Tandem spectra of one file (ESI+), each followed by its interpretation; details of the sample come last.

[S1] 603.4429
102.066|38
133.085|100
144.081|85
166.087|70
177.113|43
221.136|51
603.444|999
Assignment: Likely formula C31H64O9 ([M+Na]+, ion C31H64NaO9+). Confidence 0.73. It comes off at 9.9 min.
Candidates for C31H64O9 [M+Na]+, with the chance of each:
CCCCCCCCCCCCCCCOCCOCCOCCOCCOCCOCCOCCOCCO (0.36)
CCCCCCCCCCCCCOCCOCCOCCOCCOCCOCCOCCOCCOCC (0.17)
CCCCCCCCCCCCOCC(C)OCC(C)OCC(C)OCCOCCOCCOCCOCCO (0.06)
CCCCCCCCCCCCCOCC(C)OCC(C)OCCOCCOCCOCCOCCOCCO (0.06)
something else (0.35)

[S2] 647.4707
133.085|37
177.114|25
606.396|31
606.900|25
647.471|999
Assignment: Likely formula C33H68O10 ([M+Na]+, ion C33H68NaO10+). A better scan would help confirm this. Confidence 0.72. It comes off at 10.0 min.
Candidates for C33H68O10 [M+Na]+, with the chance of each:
CCCCCCCCCCCCCCCOCCOCCOCCOCCOCCOCCOCCOCCOCCO (0.17)
CCCCCCCCCCCCOCC(C)OCC(C)OCC(C)OCCOCCOCCOCCOCCOCCO (0.07)
CCCCCCCCCCCCCOCCOCCOCCOCCOCCOCCOCCOCCOCCOCC (0.06)
something else (0.70)

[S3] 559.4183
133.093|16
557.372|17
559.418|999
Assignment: Tentative composition C29H60NaO8+. A better scan would help confirm this. It comes off at 10.0 min.

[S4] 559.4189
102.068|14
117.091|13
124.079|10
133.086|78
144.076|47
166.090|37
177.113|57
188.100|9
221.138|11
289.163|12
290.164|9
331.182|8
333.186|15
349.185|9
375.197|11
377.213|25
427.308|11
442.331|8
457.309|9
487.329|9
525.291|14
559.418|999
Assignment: Likely formula C29H60O8 ([M+Na]+, ion C29H60NaO8+). Likely class: Organooxygen compounds. Confidence 0.71. It comes off at 10.0 min.
Assigned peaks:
559.418: C29H60NaO8+ precursor
487.329: C24H48NaO8+ loss of C5H12
457.309: C23H46NaO7+
427.308: C22H44NaO6+
377.213: C16H34NaO8+
375.197: C16H32NaO8+
349.185: C14H30NaO8+
333.186: C14H30NaO7+
117.091: C6H13O2+
Candidates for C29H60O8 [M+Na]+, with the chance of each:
CCCCCCCCCCCCCOCCOCCOCCOCCOCCOCCOCCOCC (0.36)
CCCCCCCCCCCCCCCOCCOCCOCCOCCOCCOCCOCCO (0.15)
CCCCCCCCCCCCOCCOCCOCCOCCOCCCCCOCCOCCO (0.04)
something else (0.45)

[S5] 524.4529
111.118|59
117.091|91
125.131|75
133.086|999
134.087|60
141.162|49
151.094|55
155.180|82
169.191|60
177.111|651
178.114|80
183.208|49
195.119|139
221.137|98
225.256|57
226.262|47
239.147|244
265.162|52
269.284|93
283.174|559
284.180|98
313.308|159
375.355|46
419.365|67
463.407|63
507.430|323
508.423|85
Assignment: Tentatively CCCCCCCCCCCCCCCCOCCOCCOCCOCCOCCOCCO or a related isomer (C28H58O7, [M+NH4]+). Confidence 0.52. It comes off at 10.5 min.
Assigned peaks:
508.423: C27H58NO7+ loss of CH4
507.430: C28H59O7+ loss of NH3
283.174: C12H27O7+
269.284: C18H37O+
265.162: C12H25O6+
239.147: C10H23O6+
225.256: C16H33+
155.180: C11H23+
125.131: C9H17+
117.091: C6H13O2+
111.118: C8H15+
Candidates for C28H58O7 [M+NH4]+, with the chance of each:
CCCCCCCCCCCCCCCCOCCOCCOCCOCCOCCOCCO (0.41)
something else (0.59)

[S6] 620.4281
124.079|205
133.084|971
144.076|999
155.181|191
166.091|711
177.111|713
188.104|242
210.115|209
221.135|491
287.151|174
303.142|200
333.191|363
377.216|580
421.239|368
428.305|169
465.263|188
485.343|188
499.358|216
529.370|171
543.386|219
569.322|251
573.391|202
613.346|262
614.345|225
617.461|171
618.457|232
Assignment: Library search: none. Formula: undetermined. Losses from the precursor: C3H9NO2 to 529.370. By mass alone: 155.181 C11H23+. It comes off at 10.8 min.

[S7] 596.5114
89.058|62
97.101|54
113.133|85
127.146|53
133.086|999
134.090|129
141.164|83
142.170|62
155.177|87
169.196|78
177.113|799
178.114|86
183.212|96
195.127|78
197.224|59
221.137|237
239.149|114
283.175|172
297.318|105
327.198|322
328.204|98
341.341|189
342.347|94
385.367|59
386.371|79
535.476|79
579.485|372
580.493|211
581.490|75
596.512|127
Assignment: Tentatively CCCCCCCCCCCCCCCCCCOCCOCCOCCOCCOCCOCCOCCO or a related isomer (C32H66O8, [M+NH4]+). Likely class: Organooxygen compounds. Confidence 0.52. It comes off at 11.3 min.
Assigned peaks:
596.512: C32H70NO8+ precursor
579.485: C32H67O8+ loss of NH3
297.318: C20H41O+
283.175: C12H27O7+
239.149: C10H23O6+
197.224: C14H29+
183.212: C13H27+
169.196: C12H25+
141.164: C10H21+
113.133: C8H17+
97.101: C7H13+
Candidates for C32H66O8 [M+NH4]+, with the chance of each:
CCCCCCCCCCCCCCCCCCOCCOCCOCCOCCOCCOCCOCCO (0.52)
something else (0.48)

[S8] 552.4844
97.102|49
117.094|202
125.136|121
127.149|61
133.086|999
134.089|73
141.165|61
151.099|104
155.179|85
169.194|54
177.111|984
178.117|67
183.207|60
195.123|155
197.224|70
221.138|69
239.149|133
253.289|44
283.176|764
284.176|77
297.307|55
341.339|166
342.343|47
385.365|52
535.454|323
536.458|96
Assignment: Tentatively CCCCCCCCCCCCCCCCCCOCCOCCOCCOCCOCCOCCO or a related isomer (C30H62O7, [M+NH4]+). Confidence 0.51. It comes off at 11.4 min.
Assigned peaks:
535.454: C30H63O7+ loss of NH3
283.176: C12H27O7+
253.289: C18H37+
239.149: C10H23O6+
197.224: C14H29+
195.123: C8H19O5+
169.194: C12H25+
155.179: C11H23+
141.165: C10H21+
127.149: C9H19+
97.102: C7H13+
Candidates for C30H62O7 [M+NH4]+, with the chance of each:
CCCCCCCCCCCCCCCCCCOCCOCCOCCOCCOCCOCCO (0.41)
something else (0.59)

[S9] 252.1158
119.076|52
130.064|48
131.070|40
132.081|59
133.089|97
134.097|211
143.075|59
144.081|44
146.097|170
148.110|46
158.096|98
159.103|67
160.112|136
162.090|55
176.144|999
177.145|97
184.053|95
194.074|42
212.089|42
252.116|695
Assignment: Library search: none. Candidate ion formulas, none certain: C12H18N3OS+ (88% of fragment height). It comes off at 14.2 min.

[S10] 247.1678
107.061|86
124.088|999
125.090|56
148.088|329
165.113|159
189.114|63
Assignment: Tentative composition C12H19N6+. Confidence 0.74. It comes off at 14.3 min.
Assigned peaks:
189.114: C10H13N4+ loss of C2H6N2
165.113: C8H13N4+ loss of C4H6N2
148.088: C8H10N3+ loss of C4H9N3
124.088: C6H10N3+
107.061: C6H7N2+

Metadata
Organism listed for the study: Homo sapiens
Instrument: maXis
This injection: health: no asthma; material: child mattress dust
Project: Mattress Dust
Tags: asthma
MassIVE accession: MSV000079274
